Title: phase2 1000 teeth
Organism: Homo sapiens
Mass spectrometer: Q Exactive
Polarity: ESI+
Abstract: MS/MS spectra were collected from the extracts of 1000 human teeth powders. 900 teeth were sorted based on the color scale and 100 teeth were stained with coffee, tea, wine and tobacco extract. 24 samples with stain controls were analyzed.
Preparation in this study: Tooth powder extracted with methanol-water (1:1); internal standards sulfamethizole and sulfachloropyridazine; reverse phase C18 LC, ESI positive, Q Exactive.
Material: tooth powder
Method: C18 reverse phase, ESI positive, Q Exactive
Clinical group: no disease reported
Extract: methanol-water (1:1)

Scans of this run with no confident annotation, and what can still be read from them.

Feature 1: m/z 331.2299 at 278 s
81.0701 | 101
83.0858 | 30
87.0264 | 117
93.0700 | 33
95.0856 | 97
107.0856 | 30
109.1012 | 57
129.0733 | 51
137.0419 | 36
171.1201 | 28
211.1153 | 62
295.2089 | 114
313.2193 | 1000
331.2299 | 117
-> Ion C18H35O3S+, likely [M+H]+ of C18H34O3S; structure open.
Annotated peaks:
- 331.2299 = precursor
- 313.2193 = C18H33O2S+ loss of H2O
- 295.2089 = C18H31OS+ loss of 2 H2O
- 129.0733 = C7H13S+
- 109.1012 = C8H13+
- 95.0856 = C7H11+
- 87.0264 = C4H7S+
- 81.0701 = C6H9+
Structure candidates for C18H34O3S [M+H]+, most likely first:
- O=C(O)CCCCCCCC1CCC(CCCCCCO)S1 (in silico) (7%)
- 8-[3-[(2R)-2-hydroxyoctyl]thiiran-2-yl]octanoic acid, CCCCCCC(O)CC1SC1CCCCCCCC(=O)O (4%)
- other (89%)

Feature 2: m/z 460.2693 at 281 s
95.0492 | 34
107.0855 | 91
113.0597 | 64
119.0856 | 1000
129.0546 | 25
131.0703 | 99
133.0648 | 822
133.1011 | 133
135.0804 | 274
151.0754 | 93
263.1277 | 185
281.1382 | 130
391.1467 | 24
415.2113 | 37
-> Best ion formula, uncertain: C26H38NO6+.
Annotated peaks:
- 281.1382 = C15H21O5+
- 263.1277 = C15H19O4+
- 151.0754 = C9H11O2+
- 135.0804 = C9H11O+
- 133.1011 = C10H13+
- 133.0648 = C9H9O+
- 131.0703 = C6H11O3+
- 119.0856 = C9H11+
- 113.0597 = C6H9O2+
- 107.0855 = C8H11+

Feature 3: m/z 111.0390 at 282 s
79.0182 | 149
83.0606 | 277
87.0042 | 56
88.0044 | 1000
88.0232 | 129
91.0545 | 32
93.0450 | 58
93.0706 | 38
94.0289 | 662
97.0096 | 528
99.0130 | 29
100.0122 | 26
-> Formula: undetermined. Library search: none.

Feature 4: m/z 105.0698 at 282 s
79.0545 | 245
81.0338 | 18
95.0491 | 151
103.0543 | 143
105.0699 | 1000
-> The ion is C8H9+.

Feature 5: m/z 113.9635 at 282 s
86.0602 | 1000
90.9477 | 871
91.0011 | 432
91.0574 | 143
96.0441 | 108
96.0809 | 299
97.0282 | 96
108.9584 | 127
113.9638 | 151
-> Formula: undetermined. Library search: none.

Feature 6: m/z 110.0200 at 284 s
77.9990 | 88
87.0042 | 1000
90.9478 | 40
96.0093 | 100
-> Likely magnesium adduct ion: MgC2H4N3O+. This scan alone may not settle the call.

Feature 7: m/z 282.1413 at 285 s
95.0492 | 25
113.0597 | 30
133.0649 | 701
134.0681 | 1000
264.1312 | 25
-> Best ion formula, uncertain: C15H21O5+. What was isolated is the M+1 isotope of that ion.

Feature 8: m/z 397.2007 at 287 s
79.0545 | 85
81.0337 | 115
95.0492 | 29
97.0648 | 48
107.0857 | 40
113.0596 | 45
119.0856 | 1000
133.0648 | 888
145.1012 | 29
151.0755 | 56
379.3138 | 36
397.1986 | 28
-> The ion is C24H29O5+. This scan alone may not settle the call.
Annotated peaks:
- 397.1986 = precursor
- 151.0755 = C9H11O2+
- 133.0648 = C9H9O+
- 119.0856 = C9H11+
- 113.0596 = C6H9O2+
- 107.0857 = C8H11+
- 97.0648 = C6H9O+
- 81.0337 = C5H5O+
- 79.0545 = C6H7+

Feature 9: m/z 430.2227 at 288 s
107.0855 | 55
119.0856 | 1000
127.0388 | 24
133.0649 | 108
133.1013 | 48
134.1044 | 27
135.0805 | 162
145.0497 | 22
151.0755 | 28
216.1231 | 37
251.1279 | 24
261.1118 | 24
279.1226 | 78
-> Ion C24H32NO6+, likely [M+NH4]+ of C24H28O6; structure open.
Annotated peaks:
- 279.1226 = C15H19O5+
- 135.0805 = C9H11O+
- 133.1013 = C10H13+
- 133.0649 = C9H9O+
- 119.0856 = C9H11+
- 107.0855 = C8H11+

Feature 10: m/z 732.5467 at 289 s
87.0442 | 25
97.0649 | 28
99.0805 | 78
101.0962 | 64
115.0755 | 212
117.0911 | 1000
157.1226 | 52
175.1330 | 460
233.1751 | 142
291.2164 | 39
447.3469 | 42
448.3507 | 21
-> [M+NH4]+ of C36H74O13, probably PPG (12), CC(O)COC(C)COC(C)COC(C)COC(C)COC(C)COC(C)COC(C)COC(C)COC(C)COC(C)COC(C)CO. Likely class: Organooxygen compounds.
Annotated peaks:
- 233.1751 = C12H25O4+
- 175.1330 = C9H19O3+
- 157.1226 = C9H17O2+
- 117.0911 = C6H13O2+
- 115.0755 = C6H11O2+
- 101.0962 = C6H13O+
- 99.0805 = C6H11O+
Structure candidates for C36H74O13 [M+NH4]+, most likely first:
- PPG (12), CC(O)COC(C)COC(C)COC(C)COC(C)COC(C)COC(C)COC(C)COC(C)COC(C)COC(C)COC(C)CO (89%)
- other (11%)

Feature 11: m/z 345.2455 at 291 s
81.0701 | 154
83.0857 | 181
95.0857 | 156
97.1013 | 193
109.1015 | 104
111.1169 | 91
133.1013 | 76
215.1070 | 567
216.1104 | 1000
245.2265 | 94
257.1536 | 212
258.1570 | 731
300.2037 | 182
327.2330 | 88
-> Low-mass fragments fit 133.1013 C10H13+, 111.1169 C8H15+, 109.1015 C8H13+, 97.1013 C7H13+, 95.0857 C7H11+, 83.0857 C6H11+, 81.0701 C6H9+. Formula: undetermined. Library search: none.

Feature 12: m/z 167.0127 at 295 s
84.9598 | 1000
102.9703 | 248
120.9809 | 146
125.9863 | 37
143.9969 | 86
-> Likely inorganic or metal-containing ion.

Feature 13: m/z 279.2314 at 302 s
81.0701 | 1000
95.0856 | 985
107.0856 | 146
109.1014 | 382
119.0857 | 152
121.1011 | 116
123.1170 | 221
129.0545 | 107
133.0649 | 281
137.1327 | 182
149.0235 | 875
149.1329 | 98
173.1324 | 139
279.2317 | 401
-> The ion is C18H31O2+. Likely class: Fatty Acyls.
Annotated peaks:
- 279.2317 = precursor
- 149.1329 = C11H17+
- 137.1327 = C10H17+
- 133.0649 = C9H9O+
- 123.1170 = C9H15+
- 121.1011 = C9H13+
- 119.0857 = C9H11+
- 109.1014 = C8H13+
- 107.0856 = C8H11+
- 95.0856 = C7H11+
- 81.0701 = C6H9+

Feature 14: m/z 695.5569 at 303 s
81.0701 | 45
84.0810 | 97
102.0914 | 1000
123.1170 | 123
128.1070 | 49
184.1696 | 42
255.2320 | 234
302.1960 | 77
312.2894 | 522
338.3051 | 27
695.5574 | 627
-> Formula candidates: C40H75N2O7+ (97% of fragment height). Under C40H75N2O7+: main product ions: 312.2894 C19H38NO2+, 302.1960 C15H28NO5+, 255.2320 C16H31O2+, 184.1696 C11H22NO+, 128.1070 C7H14NO+, 123.1170 C9H15+, 102.0914 C5H12NO+, 84.0810 C5H10N+, 81.0701 C6H9+. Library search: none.

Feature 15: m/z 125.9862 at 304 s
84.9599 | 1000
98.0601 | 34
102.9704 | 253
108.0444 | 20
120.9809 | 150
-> Likely calcium adduct ion: CaC3H4NO2+.

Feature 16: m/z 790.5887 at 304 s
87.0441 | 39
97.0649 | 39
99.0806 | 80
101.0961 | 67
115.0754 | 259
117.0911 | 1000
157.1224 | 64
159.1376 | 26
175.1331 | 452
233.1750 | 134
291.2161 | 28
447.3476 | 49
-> [M+NH4]+ of C39H80O14, probably CC(O)COC(C)COC(C)COC(C)COC(C)COC(C)COC(C)COC(C)COC(C)COC(C)COC(C)COC(C)COC(C)CO. Likely class: Organooxygen compounds.
Annotated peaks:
- 233.1750 = C12H25O4+
- 175.1331 = C9H19O3+
- 157.1224 = C9H17O2+
- 117.0911 = C6H13O2+
- 115.0754 = C6H11O2+
- 101.0961 = C6H13O+
- 99.0806 = C6H11O+
Structure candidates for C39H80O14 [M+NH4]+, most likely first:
- CC(O)COC(C)COC(C)COC(C)COC(C)COC(C)COC(C)COC(C)COC(C)COC(C)COC(C)COC(C)COC(C)CO (76%)
- other (24%)

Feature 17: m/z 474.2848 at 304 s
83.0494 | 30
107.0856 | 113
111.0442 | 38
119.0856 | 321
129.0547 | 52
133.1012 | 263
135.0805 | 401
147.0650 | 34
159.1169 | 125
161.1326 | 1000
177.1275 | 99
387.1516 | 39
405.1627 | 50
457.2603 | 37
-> Ion C27H40NO6+, likely [M+NH4]+ of C27H36O6; structure open.
Annotated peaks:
- 177.1275 = C12H17O+
- 161.1326 = C12H17+
- 159.1169 = C12H15+
- 135.0805 = C9H11O+
- 133.1012 = C10H13+
- 129.0547 = C6H9O3+
- 119.0856 = C9H11+
- 107.0856 = C8H11+

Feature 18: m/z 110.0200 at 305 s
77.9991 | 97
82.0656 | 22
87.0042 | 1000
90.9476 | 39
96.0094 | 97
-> Likely magnesium adduct ion: MgC2H4N3O+. This scan alone may not settle the call.

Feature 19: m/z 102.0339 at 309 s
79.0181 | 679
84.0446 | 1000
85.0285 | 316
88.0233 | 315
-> Formula: undetermined. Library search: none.

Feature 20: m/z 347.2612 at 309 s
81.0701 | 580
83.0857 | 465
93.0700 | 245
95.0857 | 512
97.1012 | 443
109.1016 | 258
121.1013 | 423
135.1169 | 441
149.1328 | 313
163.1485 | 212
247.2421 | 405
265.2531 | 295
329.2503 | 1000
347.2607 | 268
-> Best ion formula, uncertain: C19H39O3S+.
Annotated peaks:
- 347.2607 = precursor
- 329.2503 = C19H37O2S+ loss of H2O
- 265.2531 = C18H33O+ loss of CH6O2S
- 247.2421 = C18H31+
- 163.1485 = C12H19+
- 149.1328 = C11H17+
- 135.1169 = C10H15+
- 121.1013 = C9H13+
- 109.1016 = C8H13+
- 97.1012 = C7H13+
- 95.0857 = C7H11+
- 93.0700 = C7H9+
- 83.0857 = C6H11+
- 81.0701 = C6H9+

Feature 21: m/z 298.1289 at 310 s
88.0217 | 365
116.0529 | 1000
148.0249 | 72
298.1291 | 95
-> Best ion formula, uncertain: C15H24NOS2+.
Annotated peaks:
- 298.1291 = precursor
- 148.0249 = C5H10NS2+
- 116.0529 = C5H10NS+
- 88.0217 = C3H6NS+

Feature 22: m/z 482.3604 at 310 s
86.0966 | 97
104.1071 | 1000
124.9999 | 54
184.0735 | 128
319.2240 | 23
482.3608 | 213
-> Probably LPC O-16:0, C24H52NO6P, as [M+H]+.
Annotated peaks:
- 482.3608 = precursor
- 184.0735 = C5H15NO4P+
- 124.9999 = C2H6O4P+
- 104.1071 = C5H14NO+
- 86.0966 = C5H12N+

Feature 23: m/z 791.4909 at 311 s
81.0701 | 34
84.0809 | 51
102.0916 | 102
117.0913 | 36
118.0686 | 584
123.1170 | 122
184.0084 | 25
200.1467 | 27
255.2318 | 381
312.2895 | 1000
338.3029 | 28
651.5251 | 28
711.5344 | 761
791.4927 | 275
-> Losses from the precursor: SO3 to 711.5344. Low-mass fragments fit 123.1170 C9H15+, 102.0916 C5H12NO+, 84.0809 C5H10N+. Formula: undetermined. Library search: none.

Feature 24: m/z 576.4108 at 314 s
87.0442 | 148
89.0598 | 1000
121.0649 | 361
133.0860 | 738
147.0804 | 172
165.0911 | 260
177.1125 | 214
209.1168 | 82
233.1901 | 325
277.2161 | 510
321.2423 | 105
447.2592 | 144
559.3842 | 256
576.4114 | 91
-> [M+NH4]+ of C30H54O9; best candidate, uncertain: Anapoe-X-114, CC(C)(C)CC(C)(C)c1ccc(OCCOCCOCCOCCOCCOCCOCCOCCO)cc1.
Annotated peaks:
- 576.4114 = precursor
- 559.3842 = C30H55O9+ loss of NH3
- 447.2592 = C22H39O9+
- 277.2161 = C18H29O2+
- 233.1901 = C16H25O+
- 209.1168 = C12H17O3+
- 177.1125 = C8H17O4+
- 165.0911 = C10H13O2+
- 147.0804 = C10H11O+
- 133.0860 = C6H13O3+
- 121.0649 = C8H9O+
- 89.0598 = C4H9O2+
- 87.0442 = C4H7O2+
Structure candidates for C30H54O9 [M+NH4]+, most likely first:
- Anapoe-X-114, CC(C)(C)CC(C)(C)c1ccc(OCCOCCOCCOCCOCCOCCOCCOCCO)cc1 (53%)
- CCCCCCCCc1ccc(OCCOCCOCCOCCOCCOCCOCCOCCO)cc1 (11%)
- other (36%)

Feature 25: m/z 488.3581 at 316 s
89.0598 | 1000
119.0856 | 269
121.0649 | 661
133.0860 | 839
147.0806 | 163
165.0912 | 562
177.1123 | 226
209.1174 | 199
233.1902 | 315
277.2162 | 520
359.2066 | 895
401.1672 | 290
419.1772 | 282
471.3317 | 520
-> [M+NH4]+ of C26H46O7, probably CC(C)(C)CC(C)(C)c1ccc(OCCOCCOCCOCCOCCOCCO)cc1. Likely class: Benzene and substituted derivatives.
Annotated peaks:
- 471.3317 = C26H47O7+ loss of NH3
- 359.2066 = C18H31O7+ from *c1ccc(OCCOCCOCCOCCOCCOCCO)cc1
- 233.1902 = C16H25O+ from *CCOc1ccc(C(C)(C)CC(C)(C)C)cc1
- 209.1174 = C12H17O3+
- 165.0912 = C10H13O2+
- 147.0806 = C10H11O+
- 121.0649 = C8H9O+
- 119.0856 = C9H11+
Structure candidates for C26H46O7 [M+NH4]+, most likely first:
- CC(C)(C)CC(C)(C)c1ccc(OCCOCCOCCOCCOCCOCCO)cc1 (77%)
- other (23%)

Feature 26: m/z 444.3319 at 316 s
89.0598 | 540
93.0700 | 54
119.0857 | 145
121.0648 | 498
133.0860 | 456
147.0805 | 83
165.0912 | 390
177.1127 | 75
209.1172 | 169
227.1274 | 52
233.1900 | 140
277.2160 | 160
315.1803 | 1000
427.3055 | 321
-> [M+NH4]+ of C24H42O6, probably CC(C)(C)CC(C)(C)c1ccc(OCCOCCOCCOCCOCCO)cc1. Likely class: Benzene and substituted derivatives.
Annotated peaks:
- 427.3055 = C24H43O6+ loss of NH3
- 315.1803 = C16H27O6+ from *c1ccc(OCCOCCOCCOCCOCCO)cc1
- 233.1900 = C16H25O+ from *CCOc1ccc(C(C)(C)CC(C)(C)C)cc1
- 227.1274 = C12H19O4+
- 209.1172 = C12H17O3+
- 165.0912 = C10H13O2+
- 147.0805 = C10H11O+
- 121.0648 = C8H9O+
- 119.0857 = C9H11+
- 93.0700 = C7H9+
Structure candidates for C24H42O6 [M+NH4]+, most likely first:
- CC(C)(C)CC(C)(C)c1ccc(OCCOCCOCCOCCOCCO)cc1 (76%)
- other (24%)

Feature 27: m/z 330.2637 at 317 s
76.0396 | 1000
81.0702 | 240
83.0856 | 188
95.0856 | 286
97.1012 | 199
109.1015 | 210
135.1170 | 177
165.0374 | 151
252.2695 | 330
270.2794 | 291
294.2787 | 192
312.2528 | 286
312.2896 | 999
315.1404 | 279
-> [M+H]+ of C18H35NO4; a weak lead is 3-hydroxyhexadecanoyl glycine, CCCCCCCCCCCCCC(O)CC(=O)NCC(=O)O or something close to it. Likely class: Carboxylic acids and derivatives.
Annotated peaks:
- 312.2528 = C18H34NO3+ loss of H2O
- 252.2695 = C17H34N+ loss of CH2O4
- 135.1170 = C10H15+
- 109.1015 = C8H13+
- 97.1012 = C7H13+
- 95.0856 = C7H11+
- 83.0856 = C6H11+
- 81.0702 = C6H9+
- 76.0396 = C2H6NO2+

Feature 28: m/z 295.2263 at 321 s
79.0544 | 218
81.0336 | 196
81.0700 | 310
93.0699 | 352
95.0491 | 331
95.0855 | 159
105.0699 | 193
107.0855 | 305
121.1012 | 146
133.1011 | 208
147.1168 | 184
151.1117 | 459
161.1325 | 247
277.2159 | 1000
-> A weak lead: FA 18:3;O, C18H30O3, [M+H]+.
Annotated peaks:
- 277.2159 = C18H29O2+ loss of H2O
- 161.1325 = C12H17+
- 151.1117 = C10H15O+
- 147.1168 = C11H15+
- 133.1011 = C10H13+
- 121.1012 = C9H13+
- 107.0855 = C8H11+
- 105.0699 = C8H9+
- 95.0855 = C7H11+
- 95.0491 = C6H7O+
- 93.0699 = C7H9+
- 81.0700 = C6H9+
- 81.0336 = C5H5O+
- 79.0544 = C6H7+

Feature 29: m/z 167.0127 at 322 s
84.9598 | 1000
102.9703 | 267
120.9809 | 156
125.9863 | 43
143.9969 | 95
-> Likely inorganic or metal-containing ion.
